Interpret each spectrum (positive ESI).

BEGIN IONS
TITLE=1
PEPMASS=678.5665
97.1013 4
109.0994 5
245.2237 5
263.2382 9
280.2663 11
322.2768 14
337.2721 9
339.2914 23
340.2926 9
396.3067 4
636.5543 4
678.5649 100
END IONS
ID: Neutral losses: C2H2O to 636.5543. Low-mass fragments fit 97.1013 C7H13+. No confident formula. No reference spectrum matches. It comes off at 697 s.

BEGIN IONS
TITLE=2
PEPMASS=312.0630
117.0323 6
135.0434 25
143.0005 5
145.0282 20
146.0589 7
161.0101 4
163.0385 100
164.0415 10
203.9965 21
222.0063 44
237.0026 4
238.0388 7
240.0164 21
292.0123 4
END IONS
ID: Probably not a sample metabolite as such: calcium adduct ion, CaC11H16N2O6+. It comes off at 230 s.

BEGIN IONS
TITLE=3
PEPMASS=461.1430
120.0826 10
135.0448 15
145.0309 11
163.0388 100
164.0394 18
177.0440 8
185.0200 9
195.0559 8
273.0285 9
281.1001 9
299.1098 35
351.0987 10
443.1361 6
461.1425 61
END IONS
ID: Tentative formulas, best first: C22H23F2N4O3S+ (score 0.23, explains 92%). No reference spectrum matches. It comes off at 274 s.

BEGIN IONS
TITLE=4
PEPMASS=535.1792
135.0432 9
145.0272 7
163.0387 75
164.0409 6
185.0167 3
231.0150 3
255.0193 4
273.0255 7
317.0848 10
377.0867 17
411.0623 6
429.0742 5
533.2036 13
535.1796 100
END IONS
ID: Ion C24H32NaO12+, likely [M+Na]+ of C24H32O12; structure open. A better scan would help confirm this. It comes off at 241 s.
Assigned peaks: m/z 135.0432 C8H7O2+; m/z 145.0272 C9H5O2+; m/z 163.0387 C9H7O3+; m/z 377.0867 C18H17O9+ (loss of C6H15NaO3); m/z 535.1796 C24H32NaO12+ precursor

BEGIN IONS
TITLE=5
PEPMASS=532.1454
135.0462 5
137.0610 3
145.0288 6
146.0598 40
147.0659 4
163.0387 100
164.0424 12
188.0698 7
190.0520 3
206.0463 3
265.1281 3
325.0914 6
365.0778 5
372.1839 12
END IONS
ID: Tentative composition C25H26NO12+. It comes off at 224 s.
Assigned peaks: m/z 145.0288 C9H5O2+; m/z 146.0598 C9H8NO+; m/z 163.0387 C9H7O3+; m/z 188.0698 C11H10NO2+; m/z 325.0914 C15H17O8+

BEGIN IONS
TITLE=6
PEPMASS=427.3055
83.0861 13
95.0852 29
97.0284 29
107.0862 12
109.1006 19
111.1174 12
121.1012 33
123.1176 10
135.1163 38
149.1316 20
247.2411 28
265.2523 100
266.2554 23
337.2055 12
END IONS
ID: Tentative composition C24H43O6+. It comes off at 443 s.
Assigned peaks: m/z 83.0861 C6H11+; m/z 95.0852 C7H11+; m/z 97.0284 C5H5O2+; m/z 107.0862 C8H11+; m/z 109.1006 C8H13+; m/z 111.1174 C8H15+; m/z 121.1012 C9H13+; m/z 123.1176 C9H15+; m/z 135.1163 C10H15+; m/z 149.1316 C11H17+; m/z 247.2411 C18H31+ (loss of C6H12O6); m/z 265.2523 C18H33O+ (loss of C6H10O5)

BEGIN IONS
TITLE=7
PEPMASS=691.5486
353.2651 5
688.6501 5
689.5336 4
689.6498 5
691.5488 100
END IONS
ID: Reads as inorganic or metal-containing ion. It comes off at 679 s.

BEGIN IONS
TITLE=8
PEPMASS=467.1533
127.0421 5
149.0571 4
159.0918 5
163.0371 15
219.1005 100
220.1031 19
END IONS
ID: Tentative composition C22H27O11+. It comes off at 278 s.
Assigned peaks: m/z 219.1005 C13H15O3+

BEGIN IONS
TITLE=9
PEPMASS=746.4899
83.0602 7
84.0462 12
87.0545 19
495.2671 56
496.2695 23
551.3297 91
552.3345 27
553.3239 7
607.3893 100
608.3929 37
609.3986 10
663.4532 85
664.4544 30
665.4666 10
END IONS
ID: Low-mass fragments fit 87.0545 C3H7N2O+, 83.0602 C4H7N2+. No confident formula. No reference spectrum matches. It comes off at 712 s.

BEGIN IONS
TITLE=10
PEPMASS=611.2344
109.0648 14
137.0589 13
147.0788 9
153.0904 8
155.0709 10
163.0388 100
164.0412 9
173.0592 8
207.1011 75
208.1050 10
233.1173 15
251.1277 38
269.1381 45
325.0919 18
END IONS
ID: Tentative composition C29H39O14+. It comes off at 220 s.
Assigned peaks: m/z 109.0648 C7H9O+; m/z 137.0589 C8H9O2+; m/z 153.0904 C9H13O2+; m/z 155.0709 C8H11O3+; m/z 163.0388 C9H7O3+; m/z 173.0592 C11H9O2+; m/z 207.1011 C12H15O3+; m/z 233.1173 C14H17O3+; m/z 251.1277 C14H19O4+; m/z 269.1381 C14H21O5+; m/z 325.0919 C15H17O8+

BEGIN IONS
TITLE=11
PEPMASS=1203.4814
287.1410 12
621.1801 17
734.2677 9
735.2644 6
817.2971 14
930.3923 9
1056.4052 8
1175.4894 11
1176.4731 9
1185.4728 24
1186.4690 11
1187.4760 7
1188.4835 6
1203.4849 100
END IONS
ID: Neutral losses: H2O to 1185.4728, HCN to 1176.4731, CO to 1175.4894. No confident formula. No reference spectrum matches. It comes off at 297 s.

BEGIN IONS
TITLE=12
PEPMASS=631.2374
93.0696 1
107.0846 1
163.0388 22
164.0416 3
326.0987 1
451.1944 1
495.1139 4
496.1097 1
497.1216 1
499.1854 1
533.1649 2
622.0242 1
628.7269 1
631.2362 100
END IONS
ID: Ion C30H40NaO13+, likely [M+Na]+ of C30H40O13; structure open. It comes off at 307 s.
Assigned peaks: m/z 93.0696 C7H9+; m/z 107.0846 C8H11+; m/z 163.0388 C9H7O3+; m/z 495.1139 C22H23O13+ (loss of C8H17Na); m/z 631.2362 C30H40NaO13+ precursor

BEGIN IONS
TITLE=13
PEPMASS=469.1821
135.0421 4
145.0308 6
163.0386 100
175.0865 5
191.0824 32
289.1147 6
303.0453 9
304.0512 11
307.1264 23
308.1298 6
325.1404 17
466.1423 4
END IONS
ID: Tentative composition C21H29N2O10+. A better scan would help confirm this. It comes off at 229 s.
Assigned peaks: m/z 163.0386 C9H7O3+; m/z 175.0865 C10H11N2O+; m/z 303.0453 C10H11N2O9+ (loss of C11H18O); m/z 325.1404 C15H21N2O6+ (loss of C6H8O4)

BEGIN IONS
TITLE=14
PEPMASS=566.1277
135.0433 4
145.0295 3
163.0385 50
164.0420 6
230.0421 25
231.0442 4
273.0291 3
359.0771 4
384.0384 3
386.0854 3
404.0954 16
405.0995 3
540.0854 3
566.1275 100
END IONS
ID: Tentatively O=C(C=Cc1ccc(O)c(O)c1)OC1CC(O)(C(=O)O)CC(O)C1OC(=O)CC1(O)C(=O)Nc2ccccc21 or a related isomer (C26H25NO12, [M+Na]+). Class: Organooxygen compounds. It comes off at 226 s.
Structure candidates for C26H25NO12 [M+Na]+, most likely first: O=C(C=Cc1ccc(O)c(O)c1)OC1CC(O)(C(=O)O)CC(OC(=O)CC2(O)C(=O)Nc3ccccc32)C1O 0.26; O=C(C=Cc1ccc(O)c(O)c1)OC1CC(O)(C(=O)O)CC(O)C1OC(=O)CC1(O)C(=O)Nc2ccccc21 0.24; O=C(C=Cc1ccc(O)c(O)c1)OC1C(O)CC(O)(C(=O)O)CC1OC(=O)CC1(O)C(=O)Nc2ccccc21 (in silico) 0.03; other 0.47
Assigned peaks: m/z 135.0433 C8H7O2+; m/z 163.0385 C9H7O3+; m/z 230.0421 C10H9NNaO4+; m/z 359.0771 C18H15O8+; m/z 566.1275 C26H25NNaO12+ precursor

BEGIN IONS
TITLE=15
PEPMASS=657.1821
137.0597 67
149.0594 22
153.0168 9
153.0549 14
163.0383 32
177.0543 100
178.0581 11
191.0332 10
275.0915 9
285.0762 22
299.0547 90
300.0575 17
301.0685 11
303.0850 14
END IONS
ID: Ion C32H33O15+, likely [M+H]+ of C32H32O15; structure open. It comes off at 242 s.
Assigned peaks: m/z 137.0597 C8H9O2+; m/z 149.0594 C9H9O2+; m/z 153.0549 C8H9O3+; m/z 163.0383 C9H7O3+; m/z 177.0543 C10H9O3+; m/z 191.0332 C10H7O4+; m/z 275.0915 C15H15O5+; m/z 285.0762 C16H13O5+; m/z 299.0547 C16H11O6+; m/z 301.0685 C16H13O6+; m/z 303.0850 C16H15O6+

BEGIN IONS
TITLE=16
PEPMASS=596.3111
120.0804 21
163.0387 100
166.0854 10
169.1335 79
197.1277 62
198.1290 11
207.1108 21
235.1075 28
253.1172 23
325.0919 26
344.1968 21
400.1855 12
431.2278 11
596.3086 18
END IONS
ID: Low-mass fragments fit 169.1335 C9H17N2O+, 120.0804 C8H10N+. Often a marker: 120.0804 (phenylalanine immonium); isomers are possible. No confident formula. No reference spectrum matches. It comes off at 261 s.

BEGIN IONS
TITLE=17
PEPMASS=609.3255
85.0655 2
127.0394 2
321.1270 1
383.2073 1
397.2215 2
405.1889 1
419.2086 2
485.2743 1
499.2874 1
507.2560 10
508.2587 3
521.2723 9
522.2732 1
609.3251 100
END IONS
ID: Low-mass fragments fit 127.0394 C6H7O3+, 85.0655 C5H9O+. No confident formula. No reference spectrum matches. It comes off at 506 s.

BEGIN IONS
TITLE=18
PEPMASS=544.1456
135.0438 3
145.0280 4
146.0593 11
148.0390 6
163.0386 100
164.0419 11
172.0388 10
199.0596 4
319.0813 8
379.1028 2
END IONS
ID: Tentatively O=C(C=Cc1ccc(O)c(O)c1)OC1CC(O)(C(=O)O)CC(O)C1OC(=O)CC1(O)C(=O)Nc2ccccc21 or a related isomer (C26H25NO12, [M+H]+). Class: Organooxygen compounds. It comes off at 226 s.
Structure candidates for C26H25NO12 [M+H]+, most likely first: O=C(C=Cc1ccc(O)c(O)c1)OC1CC(O)(C(=O)O)CC(O)C1OC(=O)CC1(O)C(=O)Nc2ccccc21 0.21; O=C(C=Cc1ccc(O)c(O)c1)OC1CC(O)(C(=O)O)CC(OC(=O)CC2(O)C(=O)Nc3ccccc32)C1O 0.18; O=C(C=Cc1ccc(O)c(O)c1)OC1C(O)CC(O)(C(=O)O)CC1OC(=O)CC1(O)C(=O)Nc2ccccc21 (in silico) 0.04; other 0.57
Assigned peaks: m/z 145.0280 C9H5O2+; m/z 146.0593 C9H8NO+; m/z 148.0390 C8H6NO2+; m/z 163.0386 C9H7O3+; m/z 172.0388 C10H6NO2+; m/z 199.0596 C9H11O5+; m/z 319.0813 C16H15O7+

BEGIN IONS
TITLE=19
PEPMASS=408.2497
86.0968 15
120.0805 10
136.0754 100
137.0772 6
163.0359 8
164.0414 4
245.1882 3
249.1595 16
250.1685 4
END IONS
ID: Tentatively Tyr-Leu-Ile, CCC(C)C(NC(=O)C(CC(C)C)NC(=O)C(N)Cc1ccc(O)cc1)C(=O)O or a related isomer (C21H33N3O5, [M+H]+). It comes off at 232 s.
Structure candidates for C21H33N3O5 [M+H]+, most likely first: Tyr-Leu-Leu, CC(C)CC(NC(=O)C(CC(C)C)NC(=O)C(N)Cc1ccc(O)cc1)C(=O)O 0.04; Tyr-Leu-Ile, CCC(C)C(NC(=O)C(CC(C)C)NC(=O)C(N)Cc1ccc(O)cc1)C(=O)O 0.04; Neurotensin 11-13, CCC(C)C(NC(=O)C(N)Cc1ccc(O)cc1)C(=O)NC(CC(C)C)C(=O)O 0.03; Leu-Tyr-Ile, CCC(C)C(NC(=O)C(Cc1ccc(O)cc1)NC(=O)C(N)CC(C)C)C(=O)O 0.03; other 0.86
Assigned peaks: m/z 86.0968 C5H12N+; m/z 120.0805 C8H10N+; m/z 136.0754 C8H10NO+; m/z 249.1595 C14H21N2O2+ (loss of C7H13NO3)

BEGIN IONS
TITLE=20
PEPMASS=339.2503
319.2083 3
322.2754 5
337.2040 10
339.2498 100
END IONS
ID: Tentative composition C18H36NaO4+. It comes off at 404 s.

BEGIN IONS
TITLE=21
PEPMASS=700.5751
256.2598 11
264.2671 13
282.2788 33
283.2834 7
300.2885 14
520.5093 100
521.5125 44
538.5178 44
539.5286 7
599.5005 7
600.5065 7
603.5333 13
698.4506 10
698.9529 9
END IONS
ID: Tentatively the lipid HexCer 34:1;O2 (C40H77NO8, [M+H]+). It comes off at 622 s.
Assigned peaks: m/z 264.2671 C18H34N+; m/z 282.2788 C18H36NO+; m/z 300.2885 C18H38NO2+; m/z 520.5093 C34H66NO2+ (loss of C6H12O6); m/z 538.5178 C34H68NO3+ (loss of C6H10O5); m/z 599.5005 C39H67O4+ (loss of CH11NO4); m/z 603.5333 C39H71O4+ (loss of CH7NO4)

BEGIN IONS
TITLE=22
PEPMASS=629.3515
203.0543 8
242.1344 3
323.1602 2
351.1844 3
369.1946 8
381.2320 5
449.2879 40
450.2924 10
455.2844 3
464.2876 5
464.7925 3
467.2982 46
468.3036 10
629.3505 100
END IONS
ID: Ion C30H54NaO12+, likely [M+Na]+ of C30H54O12; structure open. It comes off at 444 s.
Structure candidates for C30H54O12 [M+Na]+, most likely first: CCCCCCCCC=CCCCCCCCC(=O)OCC1OC(CO)(OC2OC(CO)C(O)C(O)C2O)C(O)C1O 0.08; CCCCCCCCC=CCCCCCCCC(=O)OC1C(O)C(CO)OC1(CO)OC1OC(CO)C(O)C(O)C1O 0.07; CCCCCCCCC=CCCCCCCCC(=O)OCC1OC(OC2OC(CO)C(O)C(O)C2O)C(O)C(O)C1O 0.06; CCCCCCCCC=CCCCCCCCC(=O)OCC1(OC2OC(CO)C(O)C(O)C2O)OC(CO)C(O)C1O 0.03; other 0.76
Assigned peaks: m/z 203.0543 C8H11O6+; m/z 449.2879 C24H42NaO6+ (loss of C6H12O6); m/z 455.2844 C21H43O10+ (loss of C9H11NaO2); m/z 467.2982 C24H44NaO7+ (loss of C6H10O5); m/z 629.3505 C30H54NaO12+ precursor

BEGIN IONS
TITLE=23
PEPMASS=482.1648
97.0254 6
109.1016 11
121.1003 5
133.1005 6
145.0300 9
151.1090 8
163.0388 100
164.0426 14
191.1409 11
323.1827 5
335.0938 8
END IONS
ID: Low-mass fragments fit 133.1005 C10H13+, 109.1016 C8H13+. No confident formula. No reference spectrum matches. It comes off at 213 s.

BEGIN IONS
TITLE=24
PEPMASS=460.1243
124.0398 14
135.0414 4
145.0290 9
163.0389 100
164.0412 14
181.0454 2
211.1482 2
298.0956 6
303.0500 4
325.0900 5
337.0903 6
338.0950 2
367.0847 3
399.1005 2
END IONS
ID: Ion C22H22NO10+, likely [M+H]+ of C22H21NO10; structure open. It comes off at 231 s.
Assigned peaks: m/z 124.0398 C6H6NO2+; m/z 145.0290 C9H5O2+; m/z 163.0389 C9H7O3+; m/z 303.0500 C15H11O7+ (loss of C7H11NO3); m/z 325.0900 C15H17O8+ (loss of C7H5NO2); m/z 337.0903 C16H17O8+ (loss of C6H5NO2)

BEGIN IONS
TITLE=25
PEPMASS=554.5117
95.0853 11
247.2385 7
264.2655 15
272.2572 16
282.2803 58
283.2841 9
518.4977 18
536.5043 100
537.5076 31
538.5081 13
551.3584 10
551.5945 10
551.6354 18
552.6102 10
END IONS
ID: Low-mass fragments fit 95.0853 C7H11+. No confident formula. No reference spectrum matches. It comes off at 655 s.

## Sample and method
Source given for the study: food metagenome
Mass spectrometer: maXis
Extract: ethanol-water
Material: food
Method: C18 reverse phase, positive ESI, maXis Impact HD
Dataset: GFOP - Food - Plate1-26;28
MassIVE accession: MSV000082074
